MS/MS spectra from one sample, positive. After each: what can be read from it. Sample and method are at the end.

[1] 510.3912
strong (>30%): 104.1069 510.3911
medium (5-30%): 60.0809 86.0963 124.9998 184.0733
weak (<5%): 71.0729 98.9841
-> Ion C26H57NO6P+, likely [M+H]+ of C26H56NO6P; structure open. tR 8.4 min.
Assigned peaks: 60.0809 = C3H10N+; 86.0963 = C5H12N+; 104.1069 = C5H14NO+; 124.9998 = C2H6O4P+; 184.0733 = C5H15NO4P+; 510.3911 = C26H57NO6P+ precursor

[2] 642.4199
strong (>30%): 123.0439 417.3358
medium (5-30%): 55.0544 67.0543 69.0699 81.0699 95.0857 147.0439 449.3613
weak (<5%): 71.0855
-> By mass alone: 123.0439 C7H7O2+, 95.0857 C7H11+, 81.0699 C6H9+, 69.0699 C5H9+, 67.0543 C5H7+, 55.0544 C4H7+. tR 8.7 min.

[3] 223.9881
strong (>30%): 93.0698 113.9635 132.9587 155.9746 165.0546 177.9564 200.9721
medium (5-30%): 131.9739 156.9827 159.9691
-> Reads as inorganic or metal-containing ion. tR 9.0 min.

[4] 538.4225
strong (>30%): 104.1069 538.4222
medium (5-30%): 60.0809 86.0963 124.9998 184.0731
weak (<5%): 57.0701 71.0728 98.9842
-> Ion C28H61NO6P+, likely [M+H]+ of C28H60NO6P; structure open. tR 8.9 min.
Assigned peaks: 60.0809 = C3H10N+; 86.0963 = C5H12N+; 104.1069 = C5H14NO+; 124.9998 = C2H6O4P+; 184.0731 = C5H15NO4P+; 538.4222 = C28H61NO6P+ precursor

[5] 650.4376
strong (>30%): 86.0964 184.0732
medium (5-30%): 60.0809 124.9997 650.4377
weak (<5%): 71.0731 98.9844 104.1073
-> Probably PC 25:1;O, C33H65NO9P, as [M]+. tR 8.4 min.
Assigned peaks: 60.0809 = C3H10N+; 86.0964 = C5H12N+; 124.9997 = C2H6O4P+; 184.0732 = C5H15NO4P+; 650.4377 = C33H65NO9P+ precursor

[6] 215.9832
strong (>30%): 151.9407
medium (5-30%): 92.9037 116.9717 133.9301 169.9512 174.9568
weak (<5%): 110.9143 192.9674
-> Reads as inorganic or metal-containing ion. tR 8.7 min.

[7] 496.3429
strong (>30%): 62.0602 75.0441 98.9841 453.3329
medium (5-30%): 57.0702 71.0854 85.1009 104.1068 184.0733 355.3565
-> By mass alone: 104.1068 C5H14NO+, 85.1009 C6H13+, 75.0441 C3H7O2+, 71.0854 C5H11+, 62.0602 C2H8NO+, 57.0702 C4H9+. Possible markers: 104.1068 (choline). tR 9.0 min.

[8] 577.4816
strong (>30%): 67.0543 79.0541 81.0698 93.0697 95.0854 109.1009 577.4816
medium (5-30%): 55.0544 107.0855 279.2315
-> The ion is C36H65O5+. This scan alone may not settle the call. tR 9.1 min.
Assigned peaks: 55.0544 = C4H7+; 67.0543 = C5H7+; 79.0541 = C6H7+; 81.0698 = C6H9+; 93.0697 = C7H9+; 95.0854 = C7H11+; 107.0855 = C8H11+; 109.1009 = C8H13+; 279.2315 = C18H31O2+; 577.4816 = C36H65O5+ precursor

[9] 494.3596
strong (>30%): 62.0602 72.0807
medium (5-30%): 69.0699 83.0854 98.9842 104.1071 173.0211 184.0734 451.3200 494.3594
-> A weak lead: LPE O-20:1, C25H52NO6P, [M+H]+. tR 8.5 min.
Assigned peaks: 62.0602 = C2H8NO+; 69.0699 = C5H9+; 72.0807 = C4H10N+; 83.0854 = C6H11+; 98.9842 = H4O4P+; 104.1071 = C5H14NO+; 173.0211 = C3H10O6P+; 184.0734 = C5H15NO4P+; 494.3594 = C25H53NO6P+ precursor

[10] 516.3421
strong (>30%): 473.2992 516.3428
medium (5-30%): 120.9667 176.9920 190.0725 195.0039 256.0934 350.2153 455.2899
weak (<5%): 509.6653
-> Probably LPE O-20:1, C25H52NO6P, as [M+Na]+. tR 8.9 min.
Assigned peaks: 176.9920 = C3H7NaO5P+; 455.2899 = C23H45NaO5P+ (loss of C2H7NO); 473.2992 = C23H47NaO6P+ (loss of C2H5N); 516.3428 = C25H52NNaO6P+ precursor

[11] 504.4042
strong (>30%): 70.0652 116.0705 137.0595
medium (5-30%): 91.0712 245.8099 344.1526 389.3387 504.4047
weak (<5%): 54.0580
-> Formula candidates: C31H54NO4+, score 0.54. The first would be C31H53NO4 as [M+H]+. Under C31H54NO4+: fragments: 137.0595 C8H9O2+, 116.0705 C5H10NO2+, 70.0652 C4H8N+. tR 8.8 min.

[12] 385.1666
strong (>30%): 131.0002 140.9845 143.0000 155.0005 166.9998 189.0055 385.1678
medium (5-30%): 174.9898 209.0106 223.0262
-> Reads as nickel adduct ion (NiC14H35N2O4S+). tR 8.5 min.

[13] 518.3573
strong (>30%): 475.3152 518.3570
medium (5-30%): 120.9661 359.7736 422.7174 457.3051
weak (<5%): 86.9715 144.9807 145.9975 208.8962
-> Probably LPE O-20:0, C25H54NO6P, as [M+Na]+. tR 9.0 min.
Assigned peaks: 145.9975 = C2H6NNaO3P+; 457.3051 = C23H47NaO5P+ (loss of C2H7NO); 475.3152 = C23H49NaO6P+ (loss of C2H5N); 518.3570 = C25H54NNaO6P+ precursor

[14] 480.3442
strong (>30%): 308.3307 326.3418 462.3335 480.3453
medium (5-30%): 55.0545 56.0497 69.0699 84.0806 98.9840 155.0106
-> Probably LPE O-19:1, C24H50NO6P, as [M+H]+. tR 8.6 min.
Assigned peaks: 55.0545 = C4H7+; 56.0497 = C3H6N+; 69.0699 = C5H9+; 84.0806 = C5H10N+; 98.9840 = H4O4P+; 155.0106 = C3H8O5P+; 308.3307 = C21H42N+; 326.3418 = C21H44NO+; 462.3335 = C24H49NO5P+ (loss of H2O); 480.3453 = C24H51NO6P+ precursor

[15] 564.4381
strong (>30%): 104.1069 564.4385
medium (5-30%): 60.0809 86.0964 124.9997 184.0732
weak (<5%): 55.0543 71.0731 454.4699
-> Ion C30H63NO6P+, likely [M+H]+ of C30H62NO6P; structure open. tR 9.0 min.
Assigned peaks: 60.0809 = C3H10N+; 86.0964 = C5H12N+; 104.1069 = C5H14NO+; 124.9997 = C2H6O4P+; 184.0732 = C5H15NO4P+; 564.4385 = C30H63NO6P+ precursor

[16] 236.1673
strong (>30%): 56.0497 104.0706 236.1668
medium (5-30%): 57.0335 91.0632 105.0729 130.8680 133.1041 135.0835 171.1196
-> Formula candidates: C11H26NO2S+, score 0.80. The first would be C11H25NO2S as [M+H]+. Under C11H26NO2S+: fragment formulas: 171.1196 C10H19S+, 135.0835 C6H15OS+, 133.1041 C7H17S+, 104.0706 C4H10NO2+, 57.0335 C3H5O+, 56.0497 C3H6N+. tR 8.4 min.

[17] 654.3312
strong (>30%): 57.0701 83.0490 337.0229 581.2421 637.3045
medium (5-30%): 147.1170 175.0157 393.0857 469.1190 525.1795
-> Tentatively CC(C)(C)c1ccc(OP2(=O)OCC3(CO2)COP(=O)(Oc2ccc(C(C)(C)C)cc2C(C)(C)C)OC3)c(C(C)(C)C)c1 (C33H50O8P2, [M+NH4]+). tR 8.5 min.
Candidates for C33H50O8P2 [M+NH4]+, with the chance of each: 51% CC(C)(C)c1ccc(OP2(=O)OCC3(CO2)COP(=O)(Oc2ccc(C(C)(C)C)cc2C(C)(C)C)OC3)c(C(C)(C)C)c1; 49% none of these
Assigned peaks: 57.0701 = C4H9+; 83.0490 = C5H7O+; 147.1170 = C11H15+; 175.0157 = C6H8O4P+; 337.0229 = C11H15O8P2+; 393.0857 = C15H23O8P2+; 469.1190 = C21H27O8P2+; 525.1795 = C25H35O8P2+; 581.2421 = C29H43O8P2+ (loss of C4H11N); 637.3045 = C33H51O8P2+ (loss of NH3)

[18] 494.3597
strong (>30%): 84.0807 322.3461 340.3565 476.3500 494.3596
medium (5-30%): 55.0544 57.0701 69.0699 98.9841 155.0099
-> Probably LPE O-20:1, C25H52NO6P, as [M+H]+. tR 8.9 min.
Assigned peaks: 55.0544 = C4H7+; 57.0701 = C4H9+; 69.0699 = C5H9+; 84.0807 = C5H10N+; 98.9841 = H4O4P+; 155.0099 = C3H8O5P+; 322.3461 = C22H44N+; 340.3565 = C22H46NO+; 476.3500 = C25H51NO5P+ (loss of H2O); 494.3596 = C25H53NO6P+ precursor

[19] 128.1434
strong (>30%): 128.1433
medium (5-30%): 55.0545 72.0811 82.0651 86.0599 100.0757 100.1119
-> Ion C8H18N+, likely [M+H]+ of C8H17N; structure open. tR 8.9 min.

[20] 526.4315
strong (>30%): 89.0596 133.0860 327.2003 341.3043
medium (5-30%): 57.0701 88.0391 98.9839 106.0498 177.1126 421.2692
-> Best ion formula, uncertain: C27H60NO8+. tR 8.5 min.
Assigned peaks: 57.0701 = C4H9+; 327.2003 = C14H31O8+

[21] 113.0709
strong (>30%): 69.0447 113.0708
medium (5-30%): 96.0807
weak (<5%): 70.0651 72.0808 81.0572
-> [M+H]+ of C5H8N2O, probably OCCn1ccnc1. tR 9.2 min.
Candidates for C5H8N2O [M+H]+, with the chance of each: 75% OCCn1ccnc1; 25% none of these
Assigned peaks: 69.0447 = C3H5N2+ (loss of C2H4O); 70.0651 = C4H8N+ (loss of HNCO); 113.0708 = C5H9N2O+ precursor

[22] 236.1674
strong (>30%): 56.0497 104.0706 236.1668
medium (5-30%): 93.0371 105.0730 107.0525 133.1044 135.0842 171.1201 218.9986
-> Formula candidates: C11H26NO2S+, score 0.82. The first would be C11H25NO2S as [M+H]+. Under C11H26NO2S+: fragments: 171.1201 C10H19S+, 135.0842 C6H15OS+, 133.1044 C7H17S+, 107.0525 C4H11OS+, 104.0706 C4H10NO2+, 93.0371 C3H9OS+, 56.0497 C3H6N+. tR 9.0 min.

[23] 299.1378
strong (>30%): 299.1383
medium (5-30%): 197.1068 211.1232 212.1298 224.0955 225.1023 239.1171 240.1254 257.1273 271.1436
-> Ion C17H19N2O3+, likely [M+H]+ of C17H18N2O3; structure open. tR 9.2 min.
Assigned peaks: 197.1068 = C13H13N2+; 211.1232 = C14H15N2+ (loss of C3H4O3); 212.1298 = C14H16N2+•; 225.1023 = C14H13N2O+ (loss of C3H6O2); 239.1171 = C15H15N2O+ (loss of C2H4O2); 240.1254 = C15H16N2O+•; 257.1273 = C15H17N2O2+ (loss of C2H2O); 271.1436 = C16H19N2O2+ (loss of CO); 299.1383 = C17H19N2O3+ precursor

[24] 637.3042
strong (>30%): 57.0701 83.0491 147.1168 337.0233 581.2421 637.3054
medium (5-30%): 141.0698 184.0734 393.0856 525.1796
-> Best ion formula, uncertain: C33H51O8P2+. tR 8.6 min.
Candidates for C33H50O8P2 [M+H]+, with the chance of each: 49% CC(C)(C)c1ccc(OP2(=O)OCC3(CO2)COP(=O)(Oc2ccc(C(C)(C)C)cc2C(C)(C)C)OC3)c(C(C)(C)C)c1; 51% none of these
Assigned peaks: 57.0701 = C4H9+; 83.0491 = C5H7O+; 141.0698 = C11H9+; 147.1168 = C11H15+; 184.0734 = C9H12O4+•; 337.0233 = C11H15O8P2+; 393.0856 = C15H23O8P2+; 525.1796 = C25H35O8P2+; 581.2421 = C29H43O8P2+ (loss of C4H8); 637.3054 = C33H51O8P2+ precursor

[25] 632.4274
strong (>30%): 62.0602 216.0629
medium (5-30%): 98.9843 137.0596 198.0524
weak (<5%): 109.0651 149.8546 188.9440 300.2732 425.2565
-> Best ion formula, uncertain: C31H64NNaO8P+. This ion alone may not settle the call. tR 9.0 min.
Assigned peaks: 62.0602 = C2H8NO+; 109.0651 = C7H9O+; 137.0596 = C8H9O2+

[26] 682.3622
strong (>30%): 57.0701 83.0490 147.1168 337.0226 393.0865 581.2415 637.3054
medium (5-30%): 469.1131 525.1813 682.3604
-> Mass differences fit C2H7N to 637.3054. By mass alone: 147.1168 C11H15+, 83.0490 C5H7O+, 57.0701 C4H9+. tR 8.6 min.

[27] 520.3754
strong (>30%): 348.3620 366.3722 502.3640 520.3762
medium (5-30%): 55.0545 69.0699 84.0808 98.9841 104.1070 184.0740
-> Ion C27H55NO6P+, likely [M+H]+ of C27H54NO6P; structure open. tR 9.0 min.
Assigned peaks: 55.0545 = C4H7+; 69.0699 = C5H9+; 84.0808 = C5H10N+; 98.9841 = H4O4P+; 104.1070 = C5H14NO+; 184.0740 = C5H15NO4P+; 348.3620 = C24H46N+; 366.3722 = C24H48NO+; 502.3640 = C27H53NO5P+ (loss of H2O); 520.3762 = C27H55NO6P+ precursor

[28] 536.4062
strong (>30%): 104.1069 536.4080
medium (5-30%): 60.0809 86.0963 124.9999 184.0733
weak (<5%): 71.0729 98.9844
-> Probably LPC O-20:1, C28H58NO6P, as [M+H]+. tR 8.5 min.
Assigned peaks: 60.0809 = C3H10N+; 86.0963 = C5H12N+; 104.1069 = C5H14NO+; 124.9999 = C2H6O4P+; 184.0733 = C5H15NO4P+; 536.4080 = C28H59NO6P+ precursor

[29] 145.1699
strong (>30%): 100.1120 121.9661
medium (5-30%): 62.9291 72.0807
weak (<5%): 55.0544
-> Ion C8H21N2+, likely [M+H]+ of C8H20N2; structure open. Much of the strong signal is not assigned to this ion. tR 8.4 min.

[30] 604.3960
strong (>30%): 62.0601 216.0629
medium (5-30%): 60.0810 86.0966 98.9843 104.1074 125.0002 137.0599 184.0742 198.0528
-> By mass alone: 137.0599 C8H9O2+, 104.1074 C5H14NO+, 86.0966 C5H12N+, 62.0601 C2H8NO+, 60.0810 C3H10N+. Possible markers: 104.1074 (choline). tR 8.5 min.

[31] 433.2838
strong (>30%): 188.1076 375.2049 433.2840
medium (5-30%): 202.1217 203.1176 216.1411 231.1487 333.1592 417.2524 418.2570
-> [M+H]+ of C28H36N2O2, probably CCOc1ccc2c(c1)C(C)=CC(C)(C)N2c1cc(OCC)cc2c1NC(C)(C)C=C2C. Class: Quinolines and derivatives. tR 9.1 min.
Candidates for C28H36N2O2 [M+H]+, with the chance of each: 78% CCOc1ccc2c(c1)C(C)=CC(C)(C)N2c1cc(OCC)cc2c1NC(C)(C)C=C2C; 22% none of these
Assigned peaks: 188.1076 = C12H14NO+; 202.1217 = C13H16NO+; 203.1176 = C12H15N2O+; 231.1487 = C14H19N2O+; 333.1592 = C21H21N2O2+; 375.2049 = C24H27N2O2+ (loss of C4H10); 417.2524 = C27H33N2O2+ (loss of CH4); 433.2840 = C28H37N2O2+ precursor

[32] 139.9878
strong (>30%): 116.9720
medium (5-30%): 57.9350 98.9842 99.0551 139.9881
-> Reads as inorganic or metal-containing ion. tR 8.4 min.

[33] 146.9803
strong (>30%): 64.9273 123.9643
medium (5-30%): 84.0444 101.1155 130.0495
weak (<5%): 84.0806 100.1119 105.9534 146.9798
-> Reads as inorganic or metal-containing ion. tR 8.6 min.

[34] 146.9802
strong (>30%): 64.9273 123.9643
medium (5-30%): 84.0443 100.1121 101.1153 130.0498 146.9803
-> Reads as inorganic or metal-containing ion. tR 9.0 min.

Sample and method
Sample origin: Mus musculus
Instrument: Q Exactive
Preparation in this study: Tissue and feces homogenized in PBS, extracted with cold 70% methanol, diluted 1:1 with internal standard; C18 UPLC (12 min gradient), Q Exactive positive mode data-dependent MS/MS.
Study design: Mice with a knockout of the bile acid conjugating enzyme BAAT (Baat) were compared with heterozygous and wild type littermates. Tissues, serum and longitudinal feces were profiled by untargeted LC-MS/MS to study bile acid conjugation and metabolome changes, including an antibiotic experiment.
Sample metadata: material: cecum; extract: 70% methanol
Title: BAAT knockout mouse metabolome
